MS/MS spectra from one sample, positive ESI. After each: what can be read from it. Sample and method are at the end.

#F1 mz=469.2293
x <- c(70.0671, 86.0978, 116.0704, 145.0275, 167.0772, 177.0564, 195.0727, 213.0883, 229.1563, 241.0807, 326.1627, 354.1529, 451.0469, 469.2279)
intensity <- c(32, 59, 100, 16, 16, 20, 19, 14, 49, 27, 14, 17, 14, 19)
label <- c(NA, "C5H12N+", "C5H10NO2+", NA, NA, "C10H9O3+", "C4H11N4O5+", "C9H13N2O4+", "C11H21N2O3+", NA, NA, "C15H22N4O6+•", NA, "C21H33N4O8+ precursor")
Interpretation: Tentative composition C21H33N4O8+. Estimated probability 0.60. tR 10.6 min.
Possible structures for C21H32N4O8 [M+H]+ (probability): CC(C)CC(NC(=O)C(CCC(=O)O)NC(=O)C1CCC(=O)N1)C(=O)N1CCCC1C(=O)O (in silico) (0.10); other (0.90)

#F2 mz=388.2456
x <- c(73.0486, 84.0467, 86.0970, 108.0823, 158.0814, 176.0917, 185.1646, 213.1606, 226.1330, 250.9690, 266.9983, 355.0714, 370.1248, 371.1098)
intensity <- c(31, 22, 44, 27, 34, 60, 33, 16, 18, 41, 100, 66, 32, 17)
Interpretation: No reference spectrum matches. No formula scored well. Low-mass fragments fit 86.0970 C5H12N+. tR 10.6 min.

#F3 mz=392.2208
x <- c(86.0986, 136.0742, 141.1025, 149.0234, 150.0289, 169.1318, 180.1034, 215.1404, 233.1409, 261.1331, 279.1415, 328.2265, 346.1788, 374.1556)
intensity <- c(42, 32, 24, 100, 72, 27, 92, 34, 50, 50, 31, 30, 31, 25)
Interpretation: Tentative composition C17H32N3O7+. The selected precursor is its M+2 isotope peak. Estimated probability 0.64. tR 10.8 min.

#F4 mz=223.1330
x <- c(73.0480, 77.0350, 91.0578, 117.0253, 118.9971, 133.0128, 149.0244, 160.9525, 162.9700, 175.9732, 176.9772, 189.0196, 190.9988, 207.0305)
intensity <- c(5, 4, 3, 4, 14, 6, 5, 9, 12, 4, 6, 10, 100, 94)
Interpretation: Tentative composition C13H19O3+. The call may need more than this one scan. Some main peaks are unassigned, so the spectrum may be mixed. tR 10.7 min.

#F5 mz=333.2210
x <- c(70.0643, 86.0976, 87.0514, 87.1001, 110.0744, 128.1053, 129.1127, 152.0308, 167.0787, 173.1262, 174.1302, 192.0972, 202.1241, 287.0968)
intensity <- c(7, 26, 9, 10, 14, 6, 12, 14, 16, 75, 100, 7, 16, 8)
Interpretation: Tentative composition C15H30N3O5+. The selected precursor is its M+1 isotope peak. tR 10.7 min.

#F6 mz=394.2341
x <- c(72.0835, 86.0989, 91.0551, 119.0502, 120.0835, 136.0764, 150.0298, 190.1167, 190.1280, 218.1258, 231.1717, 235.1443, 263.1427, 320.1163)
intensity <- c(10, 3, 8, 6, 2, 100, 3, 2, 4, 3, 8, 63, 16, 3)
label <- c(NA, NA, "C7H7+", "C8H7O+", NA, "C8H10NO+", NA, NA, NA, NA, "C11H23N2O3+", "C13H19N2O2+", "C19H19O+", NA)
Interpretation: Tentatively Tyr-Val-Ile, CCC(C)C(NC(=O)C(NC(=O)C(N)Cc1ccc(O)cc1)C(C)C)C(=O)O or a related isomer (C20H31N3O5, [M+H]+). Estimated probability 0.52. tR 10.7 min.
Possible structures for C20H31N3O5 [M+H]+ (probability): Tyr-Val-Leu, CC(C)CC(NC(=O)C(NC(=O)C(N)Cc1ccc(O)cc1)C(C)C)C(=O)O (0.11); Tyr-Val-Ile, CCC(C)C(NC(=O)C(NC(=O)C(N)Cc1ccc(O)cc1)C(C)C)C(=O)O (0.07); other (0.82)

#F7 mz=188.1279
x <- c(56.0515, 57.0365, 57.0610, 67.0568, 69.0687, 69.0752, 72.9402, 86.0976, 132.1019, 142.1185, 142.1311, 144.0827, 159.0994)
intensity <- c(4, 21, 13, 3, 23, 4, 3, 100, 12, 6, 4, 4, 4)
label <- c(NA, NA, NA, NA, NA, NA, NA, "C5H12N+", "C6H14NO2+ (C3H4O lost)", NA, NA, NA, NA)
Interpretation: Tentative composition C9H18NO3+. The call may need more than this one scan. Estimated probability 0.73. tR 10.7 min.
Possible structures for C9H17NO3 [M+H]+ (probability): 4-methyl-2-(propanoylamino)pentanoic acid, CCC(=O)NC(CC(C)C)C(=O)O (0.14); other (0.86)

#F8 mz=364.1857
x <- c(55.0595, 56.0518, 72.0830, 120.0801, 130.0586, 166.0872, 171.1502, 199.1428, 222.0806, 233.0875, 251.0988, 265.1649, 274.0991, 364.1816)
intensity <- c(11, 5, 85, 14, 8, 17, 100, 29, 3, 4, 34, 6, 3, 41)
label <- c(NA, NA, NA, "C8H10N+", NA, "C9H12NO2+", "C9H19N2O+", "C8H20N2NaO2+", NA, NA, NA, NA, NA, "C16H27N3NaO5+ precursor")
Interpretation: Ion C16H27N3NaO5+, likely [M+Na]+ of C16H27N3O5; structure open. Another ion of the same compound would help confirm this. Estimated probability 0.76. tR 10.8 min.

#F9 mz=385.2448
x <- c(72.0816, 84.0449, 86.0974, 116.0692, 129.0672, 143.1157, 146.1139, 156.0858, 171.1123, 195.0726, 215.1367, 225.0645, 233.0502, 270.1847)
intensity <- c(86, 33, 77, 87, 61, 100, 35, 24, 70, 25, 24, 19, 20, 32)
label <- c("C4H10N+", "C4H6NO+", "C5H12N+", NA, "C5H9N2O2+", NA, NA, NA, "C8H15N2O2+", "C4H11N4O5+", NA, "C10H11NO5+•", NA, NA)
Interpretation: Tentative composition C18H33N4O5+. Estimated probability 0.74. tR 10.7 min.

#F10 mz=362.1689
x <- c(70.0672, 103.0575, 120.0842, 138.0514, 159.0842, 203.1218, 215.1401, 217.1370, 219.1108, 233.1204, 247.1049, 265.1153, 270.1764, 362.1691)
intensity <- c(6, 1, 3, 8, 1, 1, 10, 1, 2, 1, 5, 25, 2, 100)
label <- c(NA, NA, NA, NA, NA, NA, NA, NA, "C10H16N2NaO2+", NA, "C11H16N2NaO3+", "C11H18N2NaO4+ (C5H7NO lost)", NA, "C16H25N3NaO5+ precursor")
Interpretation: Tentatively CCC(C)C(NC(=O)C1CCC(=O)N1)C(=O)N1CCCC1C(=O)O or a related isomer (C16H25N3O5, [M+Na]+). Another ion of the same compound would help confirm this. Estimated probability 0.55. tR 10.6 min.

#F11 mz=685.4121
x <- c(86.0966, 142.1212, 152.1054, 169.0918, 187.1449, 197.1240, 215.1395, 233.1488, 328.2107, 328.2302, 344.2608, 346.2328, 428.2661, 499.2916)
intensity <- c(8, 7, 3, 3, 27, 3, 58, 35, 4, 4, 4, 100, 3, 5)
label <- c("C5H12N+", NA, NA, NA, NA, NA, "C10H19N2O3+", NA, NA, "C21H30NO2+", "C22H34NO2+", NA, NA, NA)
Interpretation: Tentative composition C30H58N6NaO10+. Another ion of the same compound would help confirm this. Estimated probability 0.50. tR 10.7 min.

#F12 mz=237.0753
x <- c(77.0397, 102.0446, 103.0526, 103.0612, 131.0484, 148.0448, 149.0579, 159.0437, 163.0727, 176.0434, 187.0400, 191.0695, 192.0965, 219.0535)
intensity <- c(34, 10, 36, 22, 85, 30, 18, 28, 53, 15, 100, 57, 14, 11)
label <- c("C6H5+", NA, NA, NA, "C9H7O+", NA, NA, "C10H7O2+ (C2H6O3 lost)", NA, NA, "C11H7O3+ (CH6O2 lost)", "C11H11O3+ (CH2O2 lost)", NA, NA)
Interpretation: Ion C12H13O5+, likely [M+H]+ of C12H12O5; structure open. A better scan would help confirm this. Estimated probability 0.74. tR 10.6 min.

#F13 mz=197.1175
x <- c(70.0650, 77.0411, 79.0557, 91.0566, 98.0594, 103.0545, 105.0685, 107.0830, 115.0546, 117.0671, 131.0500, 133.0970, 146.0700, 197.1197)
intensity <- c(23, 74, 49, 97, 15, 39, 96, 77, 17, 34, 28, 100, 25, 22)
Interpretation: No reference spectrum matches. No formula scored well. tR 10.6 min.

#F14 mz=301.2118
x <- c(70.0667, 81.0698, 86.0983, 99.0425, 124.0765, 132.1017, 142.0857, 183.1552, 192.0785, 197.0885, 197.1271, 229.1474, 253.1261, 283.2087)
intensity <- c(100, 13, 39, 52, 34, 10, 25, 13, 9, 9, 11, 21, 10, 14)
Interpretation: Tentative composition C15H29N2O4+. Some main peaks are unassigned, so the spectrum may be mixed. tR 10.8 min.

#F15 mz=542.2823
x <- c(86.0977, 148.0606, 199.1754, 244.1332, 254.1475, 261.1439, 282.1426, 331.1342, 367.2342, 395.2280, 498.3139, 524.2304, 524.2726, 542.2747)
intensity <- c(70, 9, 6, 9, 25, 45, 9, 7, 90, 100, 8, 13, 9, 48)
label <- c("C5H12N+", "C5H10NO4+", NA, "C15H18NO2+", "C7H20N5O5+", NA, "C8H20N5O6+", NA, NA, NA, NA, NA, "C24H38N5O8+ (H2O lost)", NA)
Interpretation: Ion C24H40N5O9+, likely [M+H]+ of C24H39N5O9; structure open. Estimated probability 0.76. tR 10.7 min.

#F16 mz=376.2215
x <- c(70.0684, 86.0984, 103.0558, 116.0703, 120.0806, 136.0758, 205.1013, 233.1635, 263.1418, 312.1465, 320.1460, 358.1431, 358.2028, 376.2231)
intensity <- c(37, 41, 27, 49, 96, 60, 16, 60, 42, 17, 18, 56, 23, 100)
label <- c(NA, NA, NA, "C5H10NO2+", "C8H10N+", "C8H10NO+", "C16H13+", NA, "C17H17N3+•", "C18H20N2O3+•", NA, NA, NA, "C20H30N3O4+ precursor")
Interpretation: Tentative composition C20H30N3O4+. Estimated probability 0.54. tR 10.6 min.
Possible structures for C20H29N3O4 [M+H]+ (probability): Leu-Phe-Pro, CC(C)CC(N)C(=O)NC(Cc1ccccc1)C(=O)N1CCCC1C(=O)O (0.19); Ile-Phe-Pro, CCC(C)C(N)C(=O)NC(Cc1ccccc1)C(=O)N1CCCC1C(=O)O (0.13); Phe-Leu-Pro, CC(C)CC(NC(=O)C(N)Cc1ccccc1)C(=O)N1CCCC1C(=O)O (0.07); Phe-Ile-Pro, CCC(C)C(NC(=O)C(N)Cc1ccccc1)C(=O)N1CCCC1C(=O)O (0.06); other (0.55)

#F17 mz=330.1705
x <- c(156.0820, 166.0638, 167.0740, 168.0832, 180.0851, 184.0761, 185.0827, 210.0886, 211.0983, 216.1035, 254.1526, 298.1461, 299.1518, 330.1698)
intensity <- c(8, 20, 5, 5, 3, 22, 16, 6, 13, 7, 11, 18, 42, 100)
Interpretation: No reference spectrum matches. Candidate ion formulas, none certain: C19H24NO4+, score 0.84. Assuming C19H24NO4+: assigned ions: 298.1461 C18H20NO3+, 216.1035 C13H14NO2+, 211.0983 C11H15O4+, 185.0827 C9H13O4+, 184.0761 C12H10NO+, 156.0820 C11H10N+. Losses from the precursor: CH4O to 298.1461. tR 10.6 min.

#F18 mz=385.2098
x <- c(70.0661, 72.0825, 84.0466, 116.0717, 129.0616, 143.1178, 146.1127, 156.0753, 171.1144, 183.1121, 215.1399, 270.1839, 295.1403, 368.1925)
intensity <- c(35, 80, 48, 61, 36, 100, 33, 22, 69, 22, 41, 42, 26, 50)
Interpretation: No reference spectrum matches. No formula scored well. Low-mass fragments fit 116.0717 C5H10NO2+, 70.0661 C4H8N+. tR 10.7 min.

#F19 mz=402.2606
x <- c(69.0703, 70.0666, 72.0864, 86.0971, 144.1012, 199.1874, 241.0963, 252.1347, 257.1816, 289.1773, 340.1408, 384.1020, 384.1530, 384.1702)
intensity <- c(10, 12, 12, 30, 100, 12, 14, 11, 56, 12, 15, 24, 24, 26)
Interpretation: Tentative composition C19H36N3O6+. tR 10.6 min.

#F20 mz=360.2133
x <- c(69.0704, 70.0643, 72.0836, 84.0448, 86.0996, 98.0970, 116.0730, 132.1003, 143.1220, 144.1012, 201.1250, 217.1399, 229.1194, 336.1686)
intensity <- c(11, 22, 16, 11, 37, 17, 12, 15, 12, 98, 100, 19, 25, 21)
label <- c("C5H9+", "C4H8N+", NA, "C4H6NO+", NA, "C6H12N+", NA, NA, NA, "C7H14NO2+", "C9H17N2O3+", NA, "C10H17N2O4+", NA)
Interpretation: Tentative composition C16H30N3O6+. Estimated probability 0.51. tR 10.7 min.
Possible structures for C16H29N3O6 [M+H]+ (probability): Glu-Val-Leu, CC(C)CC(NC(=O)C(NC(=O)C(N)CCC(=O)O)C(C)C)C(=O)O (0.06); Ile-Asp-Ile, CCC(C)C(N)C(=O)NC(CC(=O)O)C(=O)NC(C(=O)O)C(C)CC (0.06); Glu-Val-Ile, CCC(C)C(NC(=O)C(NC(=O)C(N)CCC(=O)O)C(C)C)C(=O)O (0.05); other (0.83)

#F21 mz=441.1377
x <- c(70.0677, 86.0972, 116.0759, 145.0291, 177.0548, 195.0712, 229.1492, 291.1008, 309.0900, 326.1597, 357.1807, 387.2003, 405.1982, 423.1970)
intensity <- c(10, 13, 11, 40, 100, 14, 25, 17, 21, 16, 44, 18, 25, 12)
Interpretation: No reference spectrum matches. No formula scored well. Low-mass fragments fit 86.0972 C5H12N+. tR 10.6 min.

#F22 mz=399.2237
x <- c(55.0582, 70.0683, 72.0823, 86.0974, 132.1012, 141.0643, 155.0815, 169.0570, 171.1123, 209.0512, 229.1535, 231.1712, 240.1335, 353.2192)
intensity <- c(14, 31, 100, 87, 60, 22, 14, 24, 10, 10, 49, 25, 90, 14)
label <- c(NA, NA, NA, "C5H12N+", NA, NA, "C7H11N2O2+", NA, "C8H15N2O2+", "C4H9N4O6+", NA, "C11H23N2O3+", "C11H18N3O3+", "C17H29N4O4+ (CH2O2 lost)")
Interpretation: Ion C18H31N4O6+, likely [M+H]+ of C18H30N4O6; structure open. Estimated probability 0.80. tR 10.7 min.

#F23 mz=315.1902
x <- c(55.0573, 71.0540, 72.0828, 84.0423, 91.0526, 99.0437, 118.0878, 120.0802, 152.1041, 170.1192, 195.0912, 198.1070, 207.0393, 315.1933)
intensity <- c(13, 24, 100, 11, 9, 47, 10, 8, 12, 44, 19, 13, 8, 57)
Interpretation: Ion C15H27N2O5+, likely [M+H]+ of C15H26N2O5; structure open. Some main peaks are unassigned, so the spectrum may be mixed. tR 10.6 min.

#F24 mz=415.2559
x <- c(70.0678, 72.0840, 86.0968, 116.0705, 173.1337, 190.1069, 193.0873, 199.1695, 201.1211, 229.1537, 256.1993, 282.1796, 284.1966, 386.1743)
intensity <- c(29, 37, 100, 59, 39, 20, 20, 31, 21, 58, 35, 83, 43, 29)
label <- c(NA, NA, "C5H12N+", "C5H10NO2+", "C13H17+", NA, "C11H13O3+", "C12H23O2+", NA, "C11H21N2O3+", NA, NA, "C14H26N3O3+", NA)
Interpretation: Tentative composition C19H35N4O6+. Estimated probability 0.52. tR 10.6 min.

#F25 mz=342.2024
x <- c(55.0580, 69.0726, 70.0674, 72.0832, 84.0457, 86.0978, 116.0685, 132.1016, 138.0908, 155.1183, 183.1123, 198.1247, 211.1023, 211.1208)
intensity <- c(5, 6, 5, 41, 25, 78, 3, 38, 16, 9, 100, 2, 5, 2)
label <- c(NA, NA, NA, NA, "C4H6NO+", "C5H12N+", NA, "C6H14NO2+", "C8H12NO+", "C8H15N2O+", "C9H15N2O2+", NA, NA, NA)
Interpretation: Ion C16H28N3O5+, likely [M+H]+ of C16H27N3O5; structure open. Class: Carboxylic acids and derivatives. Estimated probability 0.81. tR 10.7 min.
Possible structures for C16H27N3O5 [M+H]+ (probability): CC(C)CC(NC(=O)C(NC(=O)C1CCC(=O)N1)C(C)C)C(=O)O (in silico) (0.09); CCC(C)C(NC(=O)C(NC(=O)C1CCC(=O)N1)C(C)C)C(=O)O (in silico) (0.04); other (0.87)

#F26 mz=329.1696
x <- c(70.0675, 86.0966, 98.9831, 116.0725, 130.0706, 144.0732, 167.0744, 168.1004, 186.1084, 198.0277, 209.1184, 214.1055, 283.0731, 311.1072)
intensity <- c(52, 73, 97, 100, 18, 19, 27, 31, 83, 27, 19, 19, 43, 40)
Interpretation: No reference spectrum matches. No formula scored well. Low-mass fragments fit 86.0966 C5H12N+. tR 10.8 min.

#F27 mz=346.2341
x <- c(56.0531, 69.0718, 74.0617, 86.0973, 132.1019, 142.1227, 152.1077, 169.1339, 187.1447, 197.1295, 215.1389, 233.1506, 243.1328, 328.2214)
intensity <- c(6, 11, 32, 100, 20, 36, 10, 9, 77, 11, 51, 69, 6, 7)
label <- c(NA, NA, NA, "C5H12N+", "C6H14NO2+", "C8H16NO+", "C9H14NO+", "C9H17N2O+", "C9H19N2O2+", "C10H17N2O2+", "C10H19N2O3+", "C10H21N2O4+", NA, NA)
Interpretation: Tentatively Thr-Leu-Ile, CCC(C)C(NC(=O)C(CC(C)C)NC(=O)C(N)C(C)O)C(=O)O or a related isomer (C16H31N3O5, [M+H]+). Estimated probability 0.52. tR 10.7 min.
Possible structures for C16H31N3O5 [M+H]+ (probability): Thr-Ile-Ile, CCC(C)C(NC(=O)C(NC(=O)C(N)C(C)O)C(C)CC)C(=O)O (0.13); Thr-Ile-Leu, CCC(C)C(NC(=O)C(N)C(C)O)C(=O)NC(CC(C)C)C(=O)O (0.07); Thr-Leu-Ile, CCC(C)C(NC(=O)C(CC(C)C)NC(=O)C(N)C(C)O)C(=O)O (0.05); other (0.75)

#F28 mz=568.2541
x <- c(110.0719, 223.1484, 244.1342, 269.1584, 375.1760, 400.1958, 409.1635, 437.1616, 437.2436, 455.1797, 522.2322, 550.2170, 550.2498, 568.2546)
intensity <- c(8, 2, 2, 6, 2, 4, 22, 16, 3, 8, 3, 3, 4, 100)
label <- c("C5H8N3+", NA, NA, NA, NA, NA, NA, NA, NA, NA, NA, NA, "C24H36N7O6S+ (H2O lost)", "C24H38N7O7S+ precursor")
Interpretation: Tentative composition C24H38N7O7S+. Estimated probability 0.57. tR 10.7 min.

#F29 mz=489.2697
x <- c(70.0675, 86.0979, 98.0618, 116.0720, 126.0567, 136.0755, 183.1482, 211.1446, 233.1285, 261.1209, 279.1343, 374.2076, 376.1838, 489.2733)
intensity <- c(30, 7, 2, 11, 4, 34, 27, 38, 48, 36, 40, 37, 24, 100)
label <- c(NA, NA, NA, "C5H10NO2+", NA, "C8H10NO+", NA, "C11H19N2O2+", "C13H17N2O2+", "C9H17N4O5+", "C14H19N2O4+", "C20H28N3O4+", NA, "C25H37N4O6+ precursor")
Interpretation: Tentatively CC(C)CC(N)C(=O)N1CCCC1C(=O)NC(Cc1ccc(O)cc1)C(=O)N1CCCC1C(=O)O or a related isomer (C25H36N4O6, [M+H]+). Class: Polypeptides. Estimated probability 0.52. tR 10.6 min.
Possible structures for C25H36N4O6 [M+H]+ (probability): CC(C)CC(N)C(=O)N1CCCC1C(=O)NC(Cc1ccc(O)cc1)C(=O)N1CCCC1C(=O)O (0.34); CCC(C)C(N)C(=O)N1CCCC1C(=O)NC(Cc1ccc(O)cc1)C(=O)N1CCCC1C(=O)O (in silico) (0.06); other (0.60)

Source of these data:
Source given for the study: vinegar
Mass spectrometer: Agilent 5977B,  TripleTOF5600
Material: commercial vinegar
Project: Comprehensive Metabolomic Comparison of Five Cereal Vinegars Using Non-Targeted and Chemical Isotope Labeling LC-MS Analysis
